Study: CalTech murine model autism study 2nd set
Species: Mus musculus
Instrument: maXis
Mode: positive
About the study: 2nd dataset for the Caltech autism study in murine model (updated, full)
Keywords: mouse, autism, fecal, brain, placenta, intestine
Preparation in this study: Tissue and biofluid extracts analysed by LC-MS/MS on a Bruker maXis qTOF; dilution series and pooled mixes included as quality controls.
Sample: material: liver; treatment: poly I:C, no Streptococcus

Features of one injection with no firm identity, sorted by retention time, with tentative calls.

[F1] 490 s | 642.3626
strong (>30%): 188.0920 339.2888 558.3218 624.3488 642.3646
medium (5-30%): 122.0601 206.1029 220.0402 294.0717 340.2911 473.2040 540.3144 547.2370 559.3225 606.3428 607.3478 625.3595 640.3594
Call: Ranked ion formulas (unconfirmed): C29H57NO12P+ 0.47. Mass differences fit H2O to 624.3488, 2 H2O to 606.3428.

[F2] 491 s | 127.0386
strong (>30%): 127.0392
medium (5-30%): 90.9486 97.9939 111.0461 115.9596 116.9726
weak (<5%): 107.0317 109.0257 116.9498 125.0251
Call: Best ion formula, uncertain: C6H7O3+.

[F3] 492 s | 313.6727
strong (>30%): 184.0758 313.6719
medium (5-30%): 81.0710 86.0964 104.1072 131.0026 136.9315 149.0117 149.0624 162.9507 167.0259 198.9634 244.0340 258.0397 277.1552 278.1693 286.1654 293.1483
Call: Fragments with one fitting formula: 104.1072 C5H14NO+, 86.0964 C5H12N+, 81.0710 C6H9+.

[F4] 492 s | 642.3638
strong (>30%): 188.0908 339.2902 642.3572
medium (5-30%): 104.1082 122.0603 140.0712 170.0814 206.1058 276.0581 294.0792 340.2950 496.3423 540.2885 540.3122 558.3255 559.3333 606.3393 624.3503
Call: Mass differences fit H2O to 624.3503. Fragments with one fitting formula: 104.1082 C5H14NO+.

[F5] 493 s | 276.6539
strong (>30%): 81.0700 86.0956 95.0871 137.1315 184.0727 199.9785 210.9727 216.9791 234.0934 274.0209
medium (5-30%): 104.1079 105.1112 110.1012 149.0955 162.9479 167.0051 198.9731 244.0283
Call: Not annotated.

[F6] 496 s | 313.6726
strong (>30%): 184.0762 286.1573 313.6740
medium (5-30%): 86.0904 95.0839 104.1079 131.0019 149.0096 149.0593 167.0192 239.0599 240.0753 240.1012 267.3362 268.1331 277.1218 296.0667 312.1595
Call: Fragments with one fitting formula: 104.1079 C5H14NO+.

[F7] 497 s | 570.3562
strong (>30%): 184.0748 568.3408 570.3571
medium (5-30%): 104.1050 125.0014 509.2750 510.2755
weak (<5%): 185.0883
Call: A weak lead: LPC 22:5, C30H52NO7P, [M+H]+. A better scan would help confirm this. Estimated probability 0.54.

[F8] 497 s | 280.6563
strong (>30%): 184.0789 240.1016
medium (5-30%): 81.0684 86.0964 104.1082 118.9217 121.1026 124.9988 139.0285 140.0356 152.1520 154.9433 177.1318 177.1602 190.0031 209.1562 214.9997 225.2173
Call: Likely inorganic or metal-containing ion. A better scan would help confirm this. Estimated probability 0.71.

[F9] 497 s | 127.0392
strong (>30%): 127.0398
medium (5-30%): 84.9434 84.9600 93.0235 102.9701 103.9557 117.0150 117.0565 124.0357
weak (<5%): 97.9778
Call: Best ion formula, uncertain: C6H7O3+. A better scan would help confirm this.

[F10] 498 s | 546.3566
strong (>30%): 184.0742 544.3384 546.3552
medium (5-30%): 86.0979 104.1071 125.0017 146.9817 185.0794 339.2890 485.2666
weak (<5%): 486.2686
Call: Likely formula C28H52NO7P ([M+H]+, ion C28H53NO7P+). Estimated probability 0.82.

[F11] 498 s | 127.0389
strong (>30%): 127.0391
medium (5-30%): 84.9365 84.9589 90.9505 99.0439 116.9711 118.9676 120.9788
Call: Best ion formula, uncertain: C6H7O3+. A better scan would help confirm this.

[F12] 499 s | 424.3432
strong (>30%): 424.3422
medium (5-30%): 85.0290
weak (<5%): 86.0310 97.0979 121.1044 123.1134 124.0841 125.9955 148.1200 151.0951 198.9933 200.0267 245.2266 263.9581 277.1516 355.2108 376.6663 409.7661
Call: Composition C25H46NO4+; not identified further.

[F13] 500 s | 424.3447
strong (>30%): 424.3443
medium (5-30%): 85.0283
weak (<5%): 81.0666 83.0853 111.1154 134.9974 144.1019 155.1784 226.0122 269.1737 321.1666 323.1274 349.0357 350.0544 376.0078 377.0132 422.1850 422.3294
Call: Best ion formula, uncertain: C25H46NO4+. Estimated probability 0.90.

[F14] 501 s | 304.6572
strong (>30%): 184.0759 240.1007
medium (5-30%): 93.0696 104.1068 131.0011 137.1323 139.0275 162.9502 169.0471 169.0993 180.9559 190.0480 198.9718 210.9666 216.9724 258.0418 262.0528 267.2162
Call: Fragments with one fitting formula: 104.1068 C5H14NO+.

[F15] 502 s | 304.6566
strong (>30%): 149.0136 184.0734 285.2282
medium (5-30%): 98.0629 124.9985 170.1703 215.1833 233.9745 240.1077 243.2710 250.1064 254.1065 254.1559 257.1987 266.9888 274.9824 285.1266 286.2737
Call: Unassigned.

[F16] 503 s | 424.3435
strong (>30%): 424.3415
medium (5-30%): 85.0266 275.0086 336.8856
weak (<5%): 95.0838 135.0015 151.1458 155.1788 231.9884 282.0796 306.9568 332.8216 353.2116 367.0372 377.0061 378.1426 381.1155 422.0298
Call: Composition C25H46NO4+; not identified further. A better scan would help confirm this.

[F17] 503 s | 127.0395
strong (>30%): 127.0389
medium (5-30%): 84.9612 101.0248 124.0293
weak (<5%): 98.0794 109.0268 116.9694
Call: Best ion formula, uncertain: C6H7O3+.

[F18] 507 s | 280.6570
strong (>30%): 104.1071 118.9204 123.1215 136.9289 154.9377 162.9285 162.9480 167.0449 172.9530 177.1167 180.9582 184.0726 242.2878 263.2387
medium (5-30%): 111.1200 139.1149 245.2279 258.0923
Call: Likely inorganic or metal-containing ion. A better scan would help confirm this. Estimated probability 0.51.

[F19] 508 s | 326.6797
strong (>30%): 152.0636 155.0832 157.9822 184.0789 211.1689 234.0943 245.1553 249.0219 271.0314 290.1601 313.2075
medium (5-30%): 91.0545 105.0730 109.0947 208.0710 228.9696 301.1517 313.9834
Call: Fragments with one fitting formula: 91.0545 C7H7+.

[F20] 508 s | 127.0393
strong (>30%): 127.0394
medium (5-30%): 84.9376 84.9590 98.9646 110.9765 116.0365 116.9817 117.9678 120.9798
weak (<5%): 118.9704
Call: Best ion formula, uncertain: C6H7O3+. A better scan would help confirm this.

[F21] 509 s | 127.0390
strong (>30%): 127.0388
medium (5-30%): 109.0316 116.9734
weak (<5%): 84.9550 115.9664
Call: Best ion formula, uncertain: C6H7O3+.

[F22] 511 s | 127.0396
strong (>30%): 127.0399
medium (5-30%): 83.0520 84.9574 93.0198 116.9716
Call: Best ion formula, uncertain: C6H7O3+.

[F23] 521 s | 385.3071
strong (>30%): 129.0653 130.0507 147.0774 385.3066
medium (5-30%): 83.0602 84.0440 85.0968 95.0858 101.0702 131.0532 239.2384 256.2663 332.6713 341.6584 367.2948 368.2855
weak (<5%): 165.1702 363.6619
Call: Likely Gln-C16:0, CCCCCCCCCCCCCCCC(=O)NC(CCC(N)=O)C(=O)O or a close isomer (C21H40N2O4, [M+H]+). Estimated probability 0.86.
Candidates for C21H40N2O4 [M+H]+, with the chance of each: Gln-C16:0, CCCCCCCCCCCCCCCC(=O)NC(CCC(N)=O)C(=O)O (0.86); none of these (0.14)

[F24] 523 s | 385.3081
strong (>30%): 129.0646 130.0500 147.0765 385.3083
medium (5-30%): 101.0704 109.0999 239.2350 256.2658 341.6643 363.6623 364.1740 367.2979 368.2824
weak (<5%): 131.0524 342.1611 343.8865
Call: Likely Gln-C16:0, CCCCCCCCCCCCCCCC(=O)NC(CCC(N)=O)C(=O)O or a close isomer (C21H40N2O4, [M+H]+). Likely class: Carboxylic acids and derivatives. Estimated probability 0.75.
Candidates for C21H40N2O4 [M+H]+, with the chance of each: Gln-C16:0, CCCCCCCCCCCCCCCC(=O)NC(CCC(N)=O)C(=O)O (0.42); 5-amino-4-(hexadecanoylamino)-5-oxopentanoic acid, CCCCCCCCCCCCCCCC(=O)NC(CCC(=O)O)C(N)=O (0.03); none of these (0.55)

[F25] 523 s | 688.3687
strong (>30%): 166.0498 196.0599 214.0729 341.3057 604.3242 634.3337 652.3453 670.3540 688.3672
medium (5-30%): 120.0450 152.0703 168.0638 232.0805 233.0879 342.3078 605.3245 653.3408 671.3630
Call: Mass differences fit 2 H2O to 652.3453, 3 H2O to 634.3337.
